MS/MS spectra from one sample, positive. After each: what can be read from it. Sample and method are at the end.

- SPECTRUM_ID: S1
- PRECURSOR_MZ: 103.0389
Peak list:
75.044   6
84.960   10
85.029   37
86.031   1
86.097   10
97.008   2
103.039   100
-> Neutral losses: H2O to 85.029, CO to 75.044. Small ions: 85.029 C4H5O2+, 75.044 C3H7O2+. It comes off at 92 s.

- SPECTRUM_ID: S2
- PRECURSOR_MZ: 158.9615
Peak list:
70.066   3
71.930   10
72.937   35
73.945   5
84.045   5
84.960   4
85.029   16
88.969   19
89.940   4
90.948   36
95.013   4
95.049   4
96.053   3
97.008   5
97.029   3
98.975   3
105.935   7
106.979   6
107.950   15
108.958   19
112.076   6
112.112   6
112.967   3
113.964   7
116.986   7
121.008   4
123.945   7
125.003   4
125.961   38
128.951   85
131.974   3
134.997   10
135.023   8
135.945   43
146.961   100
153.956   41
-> Reads as inorganic or metal-containing ion. It comes off at 111 s.

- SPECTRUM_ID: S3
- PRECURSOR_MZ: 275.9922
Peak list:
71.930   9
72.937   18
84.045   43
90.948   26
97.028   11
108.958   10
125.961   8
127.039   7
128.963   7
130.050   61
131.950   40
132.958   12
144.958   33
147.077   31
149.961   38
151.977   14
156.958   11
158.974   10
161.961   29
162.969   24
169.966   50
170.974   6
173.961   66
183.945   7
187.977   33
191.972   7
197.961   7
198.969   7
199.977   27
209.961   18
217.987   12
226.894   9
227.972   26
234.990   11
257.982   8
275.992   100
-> Reads as inorganic or metal-containing ion. It comes off at 97 s.

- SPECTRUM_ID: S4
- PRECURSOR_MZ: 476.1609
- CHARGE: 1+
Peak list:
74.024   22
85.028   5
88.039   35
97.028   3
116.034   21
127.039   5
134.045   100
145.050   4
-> Small ions: 116.034 C4H6NO3+, 88.039 C3H6NO2+, 74.024 C2H4NO2+. It comes off at 86 s.

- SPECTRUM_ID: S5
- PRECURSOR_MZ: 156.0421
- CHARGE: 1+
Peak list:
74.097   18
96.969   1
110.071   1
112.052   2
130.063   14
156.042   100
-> Neutral losses: CO2 to 112.052. Ion formula C5H11KNO2+; adduct and structure open. This ion alone may not settle the call. It comes off at 68 s.

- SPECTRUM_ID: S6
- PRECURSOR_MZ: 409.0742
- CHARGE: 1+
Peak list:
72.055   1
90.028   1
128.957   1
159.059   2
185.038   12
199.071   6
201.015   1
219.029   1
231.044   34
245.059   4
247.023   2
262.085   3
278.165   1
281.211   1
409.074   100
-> Unknown. It comes off at 85 s.

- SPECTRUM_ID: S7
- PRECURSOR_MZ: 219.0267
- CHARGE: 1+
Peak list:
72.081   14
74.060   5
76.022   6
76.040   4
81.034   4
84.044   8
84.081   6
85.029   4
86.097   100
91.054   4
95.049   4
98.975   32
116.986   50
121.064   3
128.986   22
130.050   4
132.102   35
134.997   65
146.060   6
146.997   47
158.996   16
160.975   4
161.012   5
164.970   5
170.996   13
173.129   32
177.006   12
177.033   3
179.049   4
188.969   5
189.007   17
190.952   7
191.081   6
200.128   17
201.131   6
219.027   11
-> Small ions: 84.044 C4H6NO+. It comes off at 89 s.

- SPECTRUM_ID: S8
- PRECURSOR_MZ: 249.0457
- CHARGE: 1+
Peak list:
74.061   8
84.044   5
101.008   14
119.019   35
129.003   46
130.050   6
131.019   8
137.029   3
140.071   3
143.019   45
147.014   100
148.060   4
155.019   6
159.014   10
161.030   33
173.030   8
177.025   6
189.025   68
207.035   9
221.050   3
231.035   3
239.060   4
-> Neutral losses: C2H4O2 to 189.025. It comes off at 67 s.

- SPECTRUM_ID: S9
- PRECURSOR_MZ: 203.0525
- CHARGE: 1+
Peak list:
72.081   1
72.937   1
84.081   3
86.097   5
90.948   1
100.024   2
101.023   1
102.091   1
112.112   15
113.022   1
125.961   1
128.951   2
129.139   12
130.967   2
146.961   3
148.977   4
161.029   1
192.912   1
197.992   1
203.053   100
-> No confident match or formula. It comes off at 99 s.

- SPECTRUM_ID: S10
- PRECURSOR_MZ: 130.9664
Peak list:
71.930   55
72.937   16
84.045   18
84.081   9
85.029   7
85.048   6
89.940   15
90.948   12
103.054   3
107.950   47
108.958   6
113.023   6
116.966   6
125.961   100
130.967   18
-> Reads as inorganic or metal-containing ion. It comes off at 94 s.

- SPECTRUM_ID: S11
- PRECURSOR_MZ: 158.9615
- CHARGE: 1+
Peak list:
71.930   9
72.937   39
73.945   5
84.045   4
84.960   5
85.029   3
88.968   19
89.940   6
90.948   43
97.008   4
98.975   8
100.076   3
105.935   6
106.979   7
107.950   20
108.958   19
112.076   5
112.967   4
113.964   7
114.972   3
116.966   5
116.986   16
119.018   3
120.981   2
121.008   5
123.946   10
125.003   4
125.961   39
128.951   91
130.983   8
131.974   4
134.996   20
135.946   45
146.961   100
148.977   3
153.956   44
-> Reads as inorganic or metal-containing ion. It comes off at 93 s.

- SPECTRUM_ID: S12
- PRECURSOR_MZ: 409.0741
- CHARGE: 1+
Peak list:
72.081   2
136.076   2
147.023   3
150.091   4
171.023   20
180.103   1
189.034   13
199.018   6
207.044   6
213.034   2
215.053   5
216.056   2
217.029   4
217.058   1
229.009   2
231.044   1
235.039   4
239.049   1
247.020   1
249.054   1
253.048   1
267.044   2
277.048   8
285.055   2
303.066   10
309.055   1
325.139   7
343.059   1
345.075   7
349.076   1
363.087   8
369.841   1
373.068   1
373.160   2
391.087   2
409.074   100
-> Reads as metal adduct ion. It comes off at 104 s.

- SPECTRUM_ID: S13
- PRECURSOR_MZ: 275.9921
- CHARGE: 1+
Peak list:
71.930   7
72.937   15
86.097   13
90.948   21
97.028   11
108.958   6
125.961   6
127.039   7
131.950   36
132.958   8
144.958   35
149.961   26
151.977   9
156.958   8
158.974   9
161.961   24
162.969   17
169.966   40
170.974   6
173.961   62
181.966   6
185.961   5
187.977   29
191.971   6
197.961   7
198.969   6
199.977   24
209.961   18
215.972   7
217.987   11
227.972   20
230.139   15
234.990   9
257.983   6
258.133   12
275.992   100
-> Reads as inorganic or metal-containing ion. It comes off at 77 s.

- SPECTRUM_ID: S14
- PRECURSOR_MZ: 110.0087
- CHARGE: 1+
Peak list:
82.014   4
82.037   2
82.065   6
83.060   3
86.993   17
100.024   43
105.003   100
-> Likely magnesium adduct ion: MgC3H4NO2+. It comes off at 65 s.

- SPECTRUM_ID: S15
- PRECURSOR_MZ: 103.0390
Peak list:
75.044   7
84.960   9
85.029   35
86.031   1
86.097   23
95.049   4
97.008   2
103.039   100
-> Neutral losses: H2O to 85.029, CO to 75.044. Small ions: 85.029 C4H5O2+, 75.044 C3H7O2+. It comes off at 110 s.

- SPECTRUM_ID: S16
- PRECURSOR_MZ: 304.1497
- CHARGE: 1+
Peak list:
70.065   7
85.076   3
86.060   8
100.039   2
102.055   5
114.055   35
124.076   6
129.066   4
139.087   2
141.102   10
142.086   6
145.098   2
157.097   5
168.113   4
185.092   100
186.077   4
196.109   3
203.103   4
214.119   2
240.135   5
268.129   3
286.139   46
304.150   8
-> Neutral losses: H2O to 286.139. Peaks explained: 286.139 C12H20N3O5+, 185.092 C8H13N2O3+, 114.055 C5H8NO2+. [M+H]+ of C12H21N3O6, probably Nicotianamine, NC(CCNC(CCN1CCC1C(=O)O)C(=O)O)C(=O)O. Likely class: Carboxylic acids and derivatives. It comes off at 91 s.
Candidates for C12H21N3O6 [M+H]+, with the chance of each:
Nicotianamine, NC(CCNC(CCN1CCC1C(=O)O)C(=O)O)C(=O)O (76%)
something else (24%)

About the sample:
Species: Solanum lycopersicum
Mass spectrometer: Q Exactive
Study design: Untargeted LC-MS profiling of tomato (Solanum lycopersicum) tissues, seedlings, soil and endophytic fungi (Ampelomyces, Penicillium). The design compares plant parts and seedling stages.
Material: Seedling
Method: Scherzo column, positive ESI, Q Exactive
Extract: methanol-water (1:1)
Time: 2 days post planting
Data set: Tomato Endophyte Positive Mode
